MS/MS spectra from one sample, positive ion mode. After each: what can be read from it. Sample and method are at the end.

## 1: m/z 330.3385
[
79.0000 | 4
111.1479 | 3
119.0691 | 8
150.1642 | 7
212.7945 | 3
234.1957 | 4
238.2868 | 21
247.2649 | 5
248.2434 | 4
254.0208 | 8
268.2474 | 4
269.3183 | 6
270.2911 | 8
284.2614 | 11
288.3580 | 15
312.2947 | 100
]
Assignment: Tentative composition C20H44NO2+. Some main peaks are unassigned, so the spectrum may be mixed. tR 24.5 min.

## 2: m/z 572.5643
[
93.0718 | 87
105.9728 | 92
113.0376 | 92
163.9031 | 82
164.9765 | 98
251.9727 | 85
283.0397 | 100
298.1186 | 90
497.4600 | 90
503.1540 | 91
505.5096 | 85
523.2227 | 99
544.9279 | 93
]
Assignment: Tentative composition C35H74NO4+. A better scan would help confirm this. tR 24.5 min.

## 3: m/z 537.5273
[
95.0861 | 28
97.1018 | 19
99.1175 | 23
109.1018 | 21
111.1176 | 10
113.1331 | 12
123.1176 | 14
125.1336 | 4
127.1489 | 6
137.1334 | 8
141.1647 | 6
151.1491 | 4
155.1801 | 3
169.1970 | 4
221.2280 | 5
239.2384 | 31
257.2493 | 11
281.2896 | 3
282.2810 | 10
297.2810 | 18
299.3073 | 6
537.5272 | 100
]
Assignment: Candidate ion formulas, none certain: C35H69O3+ 0.85. Top candidate: [M+H]+ of C35H68O3. Assuming C35H69O3+: main product ions: 297.2810 C19H37O2+, 257.2493 C16H33O2+, 239.2384 C16H31O+, 221.2280 C16H29+, 169.1970 C12H25+, 155.1801 C11H23+, 151.1491 C11H19+, 141.1647 C10H21+, 137.1334 C10H17+, 127.1489 C9H19+, 125.1336 C9H17+, 123.1176 C9H15+, 113.1331 C8H17+, 111.1176 C8H15+, 109.1018 C8H13+, 99.1175 C7H15+, 97.1018 C7H13+, 95.0861 C7H11+. tR 24.6 min.

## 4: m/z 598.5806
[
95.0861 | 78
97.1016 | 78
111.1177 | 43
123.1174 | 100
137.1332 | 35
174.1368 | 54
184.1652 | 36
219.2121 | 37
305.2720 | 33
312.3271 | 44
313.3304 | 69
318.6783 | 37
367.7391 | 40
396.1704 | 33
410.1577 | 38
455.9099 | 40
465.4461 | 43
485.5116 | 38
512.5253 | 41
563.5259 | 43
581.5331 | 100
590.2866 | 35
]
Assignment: Tentative composition C37H76NO4+. A better scan would help confirm this. tR 24.6 min.

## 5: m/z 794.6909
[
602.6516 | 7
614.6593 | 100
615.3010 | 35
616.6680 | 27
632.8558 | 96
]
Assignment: Ion formula C48H92NO7+; adduct and structure open. A better scan would help confirm this. Some main peaks are unassigned, so the spectrum may be mixed. tR 24.6 min.

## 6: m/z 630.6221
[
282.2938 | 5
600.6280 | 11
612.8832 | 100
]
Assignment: Likely inorganic or metal-containing ion. tR 24.6 min.

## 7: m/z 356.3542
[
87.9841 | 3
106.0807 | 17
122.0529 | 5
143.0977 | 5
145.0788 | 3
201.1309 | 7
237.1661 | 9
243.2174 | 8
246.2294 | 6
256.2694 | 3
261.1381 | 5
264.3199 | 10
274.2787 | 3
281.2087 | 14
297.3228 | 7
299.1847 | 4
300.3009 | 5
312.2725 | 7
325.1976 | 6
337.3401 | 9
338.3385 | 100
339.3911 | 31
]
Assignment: Tentative composition C22H46NO2+. tR 24.6 min.

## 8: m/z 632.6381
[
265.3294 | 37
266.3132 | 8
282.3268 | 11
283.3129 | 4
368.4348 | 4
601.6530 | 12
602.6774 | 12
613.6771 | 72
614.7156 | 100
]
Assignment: Tentative composition C42H82NO2+. A better scan would help confirm this. Some main peaks are unassigned, so the spectrum may be mixed. tR 24.6 min.

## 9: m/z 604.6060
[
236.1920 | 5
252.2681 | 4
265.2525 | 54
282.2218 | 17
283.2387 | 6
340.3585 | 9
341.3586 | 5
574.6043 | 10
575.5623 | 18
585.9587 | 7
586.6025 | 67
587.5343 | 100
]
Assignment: Tentative composition C40H78NO2+. tR 24.7 min.

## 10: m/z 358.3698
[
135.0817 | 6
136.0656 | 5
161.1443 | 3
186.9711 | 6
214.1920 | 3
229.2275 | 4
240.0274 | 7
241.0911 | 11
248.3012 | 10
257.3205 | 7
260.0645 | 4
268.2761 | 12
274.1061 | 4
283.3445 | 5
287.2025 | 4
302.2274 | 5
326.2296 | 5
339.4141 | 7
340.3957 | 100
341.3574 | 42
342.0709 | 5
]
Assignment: Tentative composition C22H48NO2+. tR 24.7 min.

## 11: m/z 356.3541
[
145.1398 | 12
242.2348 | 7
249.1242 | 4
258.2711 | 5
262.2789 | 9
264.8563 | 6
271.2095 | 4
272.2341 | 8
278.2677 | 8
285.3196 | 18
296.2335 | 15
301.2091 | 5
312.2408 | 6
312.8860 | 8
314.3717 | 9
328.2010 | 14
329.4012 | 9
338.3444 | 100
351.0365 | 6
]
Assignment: C22H46NO2+; most likely C22H45NO2 as [M+H]+. No structure assigned. tR 24.8 min.
Assigned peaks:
  338.3444 C22H44NO+

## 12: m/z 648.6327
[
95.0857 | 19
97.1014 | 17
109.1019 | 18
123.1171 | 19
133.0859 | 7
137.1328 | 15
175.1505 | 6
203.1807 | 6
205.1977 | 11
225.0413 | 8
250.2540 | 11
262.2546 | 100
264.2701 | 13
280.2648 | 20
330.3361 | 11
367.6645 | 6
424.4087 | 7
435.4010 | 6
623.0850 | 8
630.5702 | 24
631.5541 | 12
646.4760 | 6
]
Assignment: C42H82NO3+; most likely C42H81NO3 as [M+H]+. No structure assigned. tR 24.8 min.
Assigned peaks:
  95.0857 C7H11+
  97.1014 C7H13+
  109.1019 C8H13+
  123.1171 C9H15+
  137.1328 C10H17+
  203.1807 C15H23+
  250.2540 C17H32N+
  262.2546 C18H32N+
  264.2701 C18H34N+
  280.2648 C18H34NO+

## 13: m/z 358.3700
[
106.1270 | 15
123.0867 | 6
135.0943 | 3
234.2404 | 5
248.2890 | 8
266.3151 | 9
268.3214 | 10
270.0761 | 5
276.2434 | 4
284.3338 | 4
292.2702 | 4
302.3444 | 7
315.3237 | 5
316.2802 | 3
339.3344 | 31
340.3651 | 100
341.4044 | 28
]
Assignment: Tentative composition C22H48NO2+. Some main peaks are unassigned, so the spectrum may be mixed. tR 24.9 min.

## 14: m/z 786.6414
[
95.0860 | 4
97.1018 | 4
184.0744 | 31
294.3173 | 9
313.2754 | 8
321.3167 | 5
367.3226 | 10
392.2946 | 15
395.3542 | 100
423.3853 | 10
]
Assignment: Tentatively the lipid PE O-40:2 (C45H88NO7P, [M+H]+). tR 24.9 min.
Assigned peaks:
  184.0744 C5H15NO4P+
  294.3173 C20H40N+
  313.2754 C19H37O3+
  321.3167 C22H41O+
  367.3226 C23H43O3+
  392.2946 C20H43NO4P+
  395.3542 C25H47O3+
  423.3853 C27H51O3+

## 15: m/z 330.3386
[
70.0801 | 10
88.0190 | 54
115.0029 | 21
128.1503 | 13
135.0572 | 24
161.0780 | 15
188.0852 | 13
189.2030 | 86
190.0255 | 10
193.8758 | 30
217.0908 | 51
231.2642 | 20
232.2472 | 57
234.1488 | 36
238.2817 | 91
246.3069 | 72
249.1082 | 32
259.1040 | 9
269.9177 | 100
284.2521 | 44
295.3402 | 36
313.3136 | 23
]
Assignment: Tentative composition C20H44NO2+. Some main peaks are unassigned, so the spectrum may be mixed. tR 25.0 min.

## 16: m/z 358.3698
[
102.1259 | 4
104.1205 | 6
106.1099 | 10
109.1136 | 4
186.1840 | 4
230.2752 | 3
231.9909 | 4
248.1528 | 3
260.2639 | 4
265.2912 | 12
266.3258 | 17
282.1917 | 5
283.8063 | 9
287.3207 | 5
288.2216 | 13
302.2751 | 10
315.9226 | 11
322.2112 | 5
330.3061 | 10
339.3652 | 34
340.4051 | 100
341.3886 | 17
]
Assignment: Tentative composition C22H48NO2+. tR 25.0 min.

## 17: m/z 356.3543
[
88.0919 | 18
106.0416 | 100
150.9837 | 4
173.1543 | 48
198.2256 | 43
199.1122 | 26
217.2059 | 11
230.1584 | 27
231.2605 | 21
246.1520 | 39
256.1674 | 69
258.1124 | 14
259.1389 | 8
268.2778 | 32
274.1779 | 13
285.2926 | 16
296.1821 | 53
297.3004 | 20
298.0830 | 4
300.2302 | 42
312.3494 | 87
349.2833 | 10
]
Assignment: Ion formula C22H46NO2+; adduct and structure open. Some main peaks are unassigned, so the spectrum may be mixed. tR 25.1 min.

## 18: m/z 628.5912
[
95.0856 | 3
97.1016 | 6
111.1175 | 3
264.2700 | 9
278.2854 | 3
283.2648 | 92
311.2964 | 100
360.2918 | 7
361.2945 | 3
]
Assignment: C38H78NO5+; most likely C38H74O5 as [M+NH4]+. No structure assigned. tR 25.1 min.
Ranked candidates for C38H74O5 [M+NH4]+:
  (18-ethoxy-18-oxooctadecan-7-yl) 12-hydroxyoctadecanoate, CCCCCCC(O)CCCCCCCCCCC(=O)OC(CCCCCC)CCCCCCCCCCC(=O)OCC (0.13)
  2-(2-hexadecanoyloxyethoxy)ethyl octadecanoate, CCCCCCCCCCCCCCCCCC(=O)OCCOCCOC(=O)CCCCCCCCCCCCCCC (0.12)
  diheptadecan-8-yl 2-hydroxybutanedioate, CCCCCCCCCC(CCCCCCC)OC(=O)CC(O)C(=O)OC(CCCCCCC)CCCCCCCCC (0.05)
  2-octadecanoyloxyethyl 2-hydroxyoctadecanoate, CCCCCCCCCCCCCCCCCC(=O)OCCOC(=O)C(O)CCCCCCCCCCCCCCCC (0.03)
  none of these (0.67)
Assigned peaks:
  97.1016 C7H13+
  264.2700 C18H34N+
  283.2648 C18H35O2+
  311.2964 C20H39O2+

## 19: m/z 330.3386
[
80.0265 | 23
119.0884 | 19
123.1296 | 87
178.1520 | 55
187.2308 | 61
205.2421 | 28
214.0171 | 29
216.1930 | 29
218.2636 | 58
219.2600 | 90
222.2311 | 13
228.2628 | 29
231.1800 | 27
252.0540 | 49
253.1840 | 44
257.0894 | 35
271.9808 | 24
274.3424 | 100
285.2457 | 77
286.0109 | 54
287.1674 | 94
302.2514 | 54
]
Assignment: Tentative composition C20H44NO2+. Some main peaks are unassigned, so the spectrum may be mixed. tR 25.1 min.

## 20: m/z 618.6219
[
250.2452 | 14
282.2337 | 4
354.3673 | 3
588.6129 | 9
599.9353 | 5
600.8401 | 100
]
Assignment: Tentative composition C41H80NO2+. A better scan would help confirm this. Some main peaks are unassigned, so the spectrum may be mixed. tR 25.1 min.

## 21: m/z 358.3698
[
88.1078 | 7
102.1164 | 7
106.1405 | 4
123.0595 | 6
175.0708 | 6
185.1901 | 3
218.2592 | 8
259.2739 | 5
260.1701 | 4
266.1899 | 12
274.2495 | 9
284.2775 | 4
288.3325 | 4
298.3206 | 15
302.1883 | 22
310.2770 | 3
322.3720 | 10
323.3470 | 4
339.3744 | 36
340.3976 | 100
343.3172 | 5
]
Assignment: Tentative composition C22H48NO2+. tR 25.1 min.

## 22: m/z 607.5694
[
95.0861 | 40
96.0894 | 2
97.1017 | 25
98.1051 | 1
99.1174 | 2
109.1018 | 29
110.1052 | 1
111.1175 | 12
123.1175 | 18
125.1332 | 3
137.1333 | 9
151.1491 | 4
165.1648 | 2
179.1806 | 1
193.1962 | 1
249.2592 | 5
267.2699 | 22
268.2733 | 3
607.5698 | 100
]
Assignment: Ion formula C39H75O4+; adduct and structure open. Likely class: Glycerolipids. tR 25.2 min.
Assigned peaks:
  95.0861 C7H11+
  97.1017 C7H13+
  109.1018 C8H13+
  111.1175 C8H15+
  123.1175 C9H15+
  125.1332 C9H17+
  137.1333 C10H17+
  151.1491 C11H19+
  165.1648 C12H21+
  249.2592 C18H33+
  267.2699 C18H35O+
  607.5698 C39H75O4+ (precursor)

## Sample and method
Source: Homo sapiens
Instrument: LTQ Orbitrap Velos
Study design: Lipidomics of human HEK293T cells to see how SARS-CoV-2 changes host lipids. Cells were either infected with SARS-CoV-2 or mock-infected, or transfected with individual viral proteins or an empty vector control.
Run details: strain: HEK293T; material: cells; time: 48 h; treatment: viral protein NSP9 plasmid
Project: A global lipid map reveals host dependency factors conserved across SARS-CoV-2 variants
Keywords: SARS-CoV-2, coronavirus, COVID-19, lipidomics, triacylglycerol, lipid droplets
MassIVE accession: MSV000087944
